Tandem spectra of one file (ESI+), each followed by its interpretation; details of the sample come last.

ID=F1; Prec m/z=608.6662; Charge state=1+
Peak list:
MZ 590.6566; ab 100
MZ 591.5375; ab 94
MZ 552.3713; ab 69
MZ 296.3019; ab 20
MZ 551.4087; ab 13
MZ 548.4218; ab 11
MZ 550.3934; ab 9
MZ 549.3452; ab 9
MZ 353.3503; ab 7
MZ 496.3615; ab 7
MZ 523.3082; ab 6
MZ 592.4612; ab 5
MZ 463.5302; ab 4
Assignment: Likely inorganic or metal-containing ion. Confidence 0.80. Retention time: 4771 s.

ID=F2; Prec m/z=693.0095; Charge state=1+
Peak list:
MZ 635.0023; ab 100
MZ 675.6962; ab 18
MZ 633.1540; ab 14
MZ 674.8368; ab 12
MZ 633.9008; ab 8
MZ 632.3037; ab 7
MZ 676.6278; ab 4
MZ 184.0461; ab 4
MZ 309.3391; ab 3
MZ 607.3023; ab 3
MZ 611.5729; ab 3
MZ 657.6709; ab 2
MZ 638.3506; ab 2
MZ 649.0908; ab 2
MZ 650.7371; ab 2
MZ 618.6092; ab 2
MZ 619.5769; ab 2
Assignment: Likely inorganic or metal-containing ion. A better scan would help confirm this. Confidence 0.78. Retention time: 4774 s.

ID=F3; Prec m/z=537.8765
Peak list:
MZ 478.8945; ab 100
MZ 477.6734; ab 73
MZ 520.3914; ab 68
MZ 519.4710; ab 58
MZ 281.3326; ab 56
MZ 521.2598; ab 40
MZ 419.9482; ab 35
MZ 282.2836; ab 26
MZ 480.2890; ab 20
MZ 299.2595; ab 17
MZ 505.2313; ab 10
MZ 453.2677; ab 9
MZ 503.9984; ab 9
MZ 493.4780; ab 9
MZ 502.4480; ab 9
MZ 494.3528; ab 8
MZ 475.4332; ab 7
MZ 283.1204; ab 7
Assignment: Likely inorganic or metal-containing ion. A better scan would help confirm this. Confidence 0.78. Retention time: 4787 s.

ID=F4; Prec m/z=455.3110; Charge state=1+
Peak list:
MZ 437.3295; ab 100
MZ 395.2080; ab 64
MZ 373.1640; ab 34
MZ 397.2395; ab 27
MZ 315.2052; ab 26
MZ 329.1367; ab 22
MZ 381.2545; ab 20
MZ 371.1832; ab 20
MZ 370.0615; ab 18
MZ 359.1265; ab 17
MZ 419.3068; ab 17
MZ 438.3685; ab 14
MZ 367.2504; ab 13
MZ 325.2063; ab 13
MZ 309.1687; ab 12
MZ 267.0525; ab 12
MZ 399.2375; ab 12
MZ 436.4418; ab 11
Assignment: Ion formula probably C27H44NaO4+. This ion alone may not settle the call. Retention time: 4809 s.

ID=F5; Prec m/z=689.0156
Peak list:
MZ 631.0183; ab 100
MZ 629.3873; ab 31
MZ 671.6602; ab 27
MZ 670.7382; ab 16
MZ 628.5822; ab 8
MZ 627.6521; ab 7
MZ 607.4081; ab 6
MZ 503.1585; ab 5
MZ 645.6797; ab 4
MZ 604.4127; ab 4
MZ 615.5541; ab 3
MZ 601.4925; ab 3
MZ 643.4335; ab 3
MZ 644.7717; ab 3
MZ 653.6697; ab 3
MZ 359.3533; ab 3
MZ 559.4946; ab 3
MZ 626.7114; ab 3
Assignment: Likely inorganic or metal-containing ion. A better scan would help confirm this. Confidence 0.78. Retention time: 4819 s.

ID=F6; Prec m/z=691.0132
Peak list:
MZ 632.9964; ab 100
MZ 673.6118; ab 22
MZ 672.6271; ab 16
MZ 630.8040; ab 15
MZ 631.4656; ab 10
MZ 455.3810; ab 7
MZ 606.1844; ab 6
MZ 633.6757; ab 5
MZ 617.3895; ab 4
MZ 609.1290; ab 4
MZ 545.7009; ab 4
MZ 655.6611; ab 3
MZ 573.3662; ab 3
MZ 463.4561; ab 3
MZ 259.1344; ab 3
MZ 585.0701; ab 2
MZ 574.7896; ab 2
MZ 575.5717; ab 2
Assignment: Likely inorganic or metal-containing ion. A better scan would help confirm this. Confidence 0.78. Retention time: 4853 s.

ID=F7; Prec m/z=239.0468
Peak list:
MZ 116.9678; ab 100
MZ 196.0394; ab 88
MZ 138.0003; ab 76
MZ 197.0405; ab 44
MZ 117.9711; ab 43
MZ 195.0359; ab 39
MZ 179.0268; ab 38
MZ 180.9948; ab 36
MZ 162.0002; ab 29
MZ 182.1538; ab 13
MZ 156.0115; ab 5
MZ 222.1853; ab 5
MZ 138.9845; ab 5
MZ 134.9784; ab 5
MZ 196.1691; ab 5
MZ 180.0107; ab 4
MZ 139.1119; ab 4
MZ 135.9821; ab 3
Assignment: Likely inorganic or metal-containing ion. A better scan would help confirm this. Confidence 0.78. Retention time: 4859 s.

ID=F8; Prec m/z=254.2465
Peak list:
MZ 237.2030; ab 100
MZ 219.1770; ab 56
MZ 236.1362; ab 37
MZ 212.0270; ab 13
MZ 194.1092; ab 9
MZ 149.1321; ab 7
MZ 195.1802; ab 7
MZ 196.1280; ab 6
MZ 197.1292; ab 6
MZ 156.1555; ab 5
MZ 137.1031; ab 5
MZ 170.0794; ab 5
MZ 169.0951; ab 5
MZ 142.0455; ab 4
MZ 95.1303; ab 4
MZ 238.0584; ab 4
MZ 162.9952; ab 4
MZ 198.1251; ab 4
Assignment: Ion formula C16H32NO+; adduct and structure open. A better scan would help confirm this. Some main peaks are unassigned, so the spectrum may be mixed. Retention time: 4904 s.

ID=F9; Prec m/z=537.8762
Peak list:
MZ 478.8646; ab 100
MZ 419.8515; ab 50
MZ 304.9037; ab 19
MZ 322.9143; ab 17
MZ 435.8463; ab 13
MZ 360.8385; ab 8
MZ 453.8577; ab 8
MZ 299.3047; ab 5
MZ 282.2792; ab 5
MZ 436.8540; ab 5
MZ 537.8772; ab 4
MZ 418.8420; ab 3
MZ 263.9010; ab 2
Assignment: Likely inorganic or metal-containing ion. Confidence 0.80. Retention time: 4925 s.

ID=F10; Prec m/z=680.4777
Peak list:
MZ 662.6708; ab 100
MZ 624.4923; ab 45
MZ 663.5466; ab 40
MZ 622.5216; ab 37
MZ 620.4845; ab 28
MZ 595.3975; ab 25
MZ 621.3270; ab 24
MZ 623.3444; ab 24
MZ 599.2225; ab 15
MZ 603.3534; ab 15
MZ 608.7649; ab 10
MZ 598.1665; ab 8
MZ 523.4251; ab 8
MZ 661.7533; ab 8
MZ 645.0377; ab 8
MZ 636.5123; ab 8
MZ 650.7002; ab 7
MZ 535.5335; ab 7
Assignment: Ion formula probably C42H67NO4P+. This ion alone may not settle the call. Retention time: 4940 s.

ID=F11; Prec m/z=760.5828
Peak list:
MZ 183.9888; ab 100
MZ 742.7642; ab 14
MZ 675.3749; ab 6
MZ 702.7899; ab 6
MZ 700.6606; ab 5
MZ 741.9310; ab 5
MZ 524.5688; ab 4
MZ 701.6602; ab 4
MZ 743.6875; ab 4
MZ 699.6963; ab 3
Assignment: Ion formula probably C42H83NO8P+. A better scan would help confirm this. Retention time: 4946 s.

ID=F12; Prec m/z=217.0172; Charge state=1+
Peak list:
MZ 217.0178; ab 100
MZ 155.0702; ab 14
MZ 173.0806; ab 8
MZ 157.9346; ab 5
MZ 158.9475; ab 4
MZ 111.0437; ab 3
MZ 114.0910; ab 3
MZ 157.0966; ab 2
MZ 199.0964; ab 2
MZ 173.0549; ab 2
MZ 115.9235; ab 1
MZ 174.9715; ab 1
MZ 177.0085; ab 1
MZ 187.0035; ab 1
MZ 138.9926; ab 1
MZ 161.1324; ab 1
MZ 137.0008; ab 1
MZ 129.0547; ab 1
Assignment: Fragments with one fitting formula: 111.0437 C6H7O2+. Retention time: 4955 s.

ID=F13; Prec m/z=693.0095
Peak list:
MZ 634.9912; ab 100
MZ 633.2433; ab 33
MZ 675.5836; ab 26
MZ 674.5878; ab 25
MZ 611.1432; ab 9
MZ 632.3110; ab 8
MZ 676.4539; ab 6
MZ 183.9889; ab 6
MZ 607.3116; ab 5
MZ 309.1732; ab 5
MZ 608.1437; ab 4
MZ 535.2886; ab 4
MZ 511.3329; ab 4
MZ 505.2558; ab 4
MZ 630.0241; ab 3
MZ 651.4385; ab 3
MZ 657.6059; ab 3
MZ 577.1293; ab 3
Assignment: Likely inorganic or metal-containing ion. A better scan would help confirm this. Confidence 0.78. Retention time: 4961 s.

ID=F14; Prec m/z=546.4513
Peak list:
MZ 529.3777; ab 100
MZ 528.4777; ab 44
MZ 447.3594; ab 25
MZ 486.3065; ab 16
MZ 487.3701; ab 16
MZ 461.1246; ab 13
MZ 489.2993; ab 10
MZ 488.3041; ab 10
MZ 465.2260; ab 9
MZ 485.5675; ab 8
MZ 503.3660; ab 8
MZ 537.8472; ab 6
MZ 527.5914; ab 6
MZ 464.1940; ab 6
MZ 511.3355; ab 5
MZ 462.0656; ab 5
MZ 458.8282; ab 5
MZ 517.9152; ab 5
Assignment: Ion formula probably C34H60NO4+. A better scan would help confirm this. Retention time: 4999 s.

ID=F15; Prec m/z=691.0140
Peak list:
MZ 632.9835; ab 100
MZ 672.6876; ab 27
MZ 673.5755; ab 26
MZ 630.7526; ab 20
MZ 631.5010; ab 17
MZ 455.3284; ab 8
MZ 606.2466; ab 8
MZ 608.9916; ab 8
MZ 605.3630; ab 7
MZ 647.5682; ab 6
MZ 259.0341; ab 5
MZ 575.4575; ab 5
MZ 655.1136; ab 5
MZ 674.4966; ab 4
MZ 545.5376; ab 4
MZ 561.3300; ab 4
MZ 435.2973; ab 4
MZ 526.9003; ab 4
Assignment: Likely inorganic or metal-containing ion. A better scan would help confirm this. Confidence 0.74. Retention time: 5032 s.

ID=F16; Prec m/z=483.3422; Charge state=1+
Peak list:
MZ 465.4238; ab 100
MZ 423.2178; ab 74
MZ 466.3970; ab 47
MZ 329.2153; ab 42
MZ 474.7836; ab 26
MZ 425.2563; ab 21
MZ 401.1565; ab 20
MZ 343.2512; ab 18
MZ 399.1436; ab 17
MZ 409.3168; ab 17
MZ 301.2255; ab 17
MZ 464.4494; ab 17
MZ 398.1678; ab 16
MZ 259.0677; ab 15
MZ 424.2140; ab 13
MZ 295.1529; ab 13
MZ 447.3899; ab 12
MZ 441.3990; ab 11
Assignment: Ion formula probably C29H48NaO4+. This ion alone may not settle the call. Retention time: 5047 s.

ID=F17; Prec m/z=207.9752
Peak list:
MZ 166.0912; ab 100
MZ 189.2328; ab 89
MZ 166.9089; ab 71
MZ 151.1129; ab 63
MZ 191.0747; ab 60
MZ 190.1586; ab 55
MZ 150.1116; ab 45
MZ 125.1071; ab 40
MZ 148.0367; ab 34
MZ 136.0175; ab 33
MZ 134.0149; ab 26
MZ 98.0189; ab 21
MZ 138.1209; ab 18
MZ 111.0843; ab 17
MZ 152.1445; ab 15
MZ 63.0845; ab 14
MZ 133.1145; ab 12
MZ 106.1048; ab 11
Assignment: Unassigned. Retention time: 5099 s.

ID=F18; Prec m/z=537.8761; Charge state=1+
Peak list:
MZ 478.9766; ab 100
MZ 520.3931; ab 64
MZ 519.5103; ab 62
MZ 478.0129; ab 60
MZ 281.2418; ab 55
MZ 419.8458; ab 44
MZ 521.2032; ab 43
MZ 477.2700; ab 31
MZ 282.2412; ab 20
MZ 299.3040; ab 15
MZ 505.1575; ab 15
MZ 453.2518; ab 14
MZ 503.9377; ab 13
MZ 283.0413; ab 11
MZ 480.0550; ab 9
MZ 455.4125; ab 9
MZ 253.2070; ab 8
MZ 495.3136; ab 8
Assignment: Likely inorganic or metal-containing ion. A better scan would help confirm this. Confidence 0.78. Retention time: 5125 s.

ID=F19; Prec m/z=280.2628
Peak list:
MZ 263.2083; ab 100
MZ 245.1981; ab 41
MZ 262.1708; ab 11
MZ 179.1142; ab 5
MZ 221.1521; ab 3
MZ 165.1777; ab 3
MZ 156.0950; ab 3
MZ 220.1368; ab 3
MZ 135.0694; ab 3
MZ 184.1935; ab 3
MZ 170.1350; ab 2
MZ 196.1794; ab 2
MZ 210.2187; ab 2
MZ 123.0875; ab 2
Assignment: Ion formula C18H34NO+; adduct and structure open. A better scan would help confirm this. Some main peaks are unassigned, so the spectrum may be mixed. Retention time: 5133 s.

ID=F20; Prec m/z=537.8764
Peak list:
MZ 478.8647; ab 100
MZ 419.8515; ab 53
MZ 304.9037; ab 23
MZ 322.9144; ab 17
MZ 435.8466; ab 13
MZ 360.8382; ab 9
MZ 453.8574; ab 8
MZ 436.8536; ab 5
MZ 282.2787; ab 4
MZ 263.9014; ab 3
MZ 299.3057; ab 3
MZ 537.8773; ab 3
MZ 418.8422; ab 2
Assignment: Likely inorganic or metal-containing ion. Confidence 0.80. Retention time: 5193 s.

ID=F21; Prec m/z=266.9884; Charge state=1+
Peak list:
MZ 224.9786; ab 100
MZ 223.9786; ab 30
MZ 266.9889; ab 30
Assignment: Likely inorganic or metal-containing ion. Confidence 0.80. Retention time: 5212 s.

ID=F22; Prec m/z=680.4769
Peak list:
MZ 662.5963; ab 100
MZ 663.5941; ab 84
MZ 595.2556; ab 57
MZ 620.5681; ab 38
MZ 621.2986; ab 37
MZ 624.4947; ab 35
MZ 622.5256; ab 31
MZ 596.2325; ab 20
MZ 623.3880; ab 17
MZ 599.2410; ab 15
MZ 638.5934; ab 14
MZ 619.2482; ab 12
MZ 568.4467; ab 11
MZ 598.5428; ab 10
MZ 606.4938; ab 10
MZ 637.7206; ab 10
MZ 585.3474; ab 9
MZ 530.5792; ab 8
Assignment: Ion formula probably C42H67NO4P+. This ion alone may not settle the call. Retention time: 5222 s.

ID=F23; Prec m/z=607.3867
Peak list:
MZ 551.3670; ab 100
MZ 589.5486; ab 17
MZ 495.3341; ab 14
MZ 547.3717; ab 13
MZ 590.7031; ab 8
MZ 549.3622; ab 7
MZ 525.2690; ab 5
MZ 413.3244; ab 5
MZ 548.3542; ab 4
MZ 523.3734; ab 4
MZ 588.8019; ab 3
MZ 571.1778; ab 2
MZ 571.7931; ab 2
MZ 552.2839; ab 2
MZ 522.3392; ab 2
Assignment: Ion formula probably C38H56O4P+. A better scan would help confirm this. Retention time: 5223 s.

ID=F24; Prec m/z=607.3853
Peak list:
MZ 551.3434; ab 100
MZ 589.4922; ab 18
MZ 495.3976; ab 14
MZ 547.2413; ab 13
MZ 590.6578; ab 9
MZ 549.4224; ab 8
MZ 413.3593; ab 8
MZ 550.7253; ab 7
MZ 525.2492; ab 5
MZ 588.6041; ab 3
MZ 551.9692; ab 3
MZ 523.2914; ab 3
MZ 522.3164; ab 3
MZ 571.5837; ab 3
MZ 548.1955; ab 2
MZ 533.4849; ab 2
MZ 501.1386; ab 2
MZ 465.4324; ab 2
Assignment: Ion formula probably C38H56O4P+. A better scan would help confirm this. Retention time: 5292 s.

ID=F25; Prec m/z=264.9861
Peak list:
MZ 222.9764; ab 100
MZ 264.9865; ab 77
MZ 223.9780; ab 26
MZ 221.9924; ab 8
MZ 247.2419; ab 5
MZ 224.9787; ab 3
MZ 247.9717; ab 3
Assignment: Losses from the precursor: C2H2O to 222.9764. Ranked ion formulas (unconfirmed): C4H11O9P2+ 0.12. Retention time: 5295 s.

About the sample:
Source: Homo sapiens
Instrument: LTQ Orbitrap Velos
Run details: time: 12 hours; treatment: mock infection; material: Calu-3 2B4 cells; method: lipidomics, positive mode
Study: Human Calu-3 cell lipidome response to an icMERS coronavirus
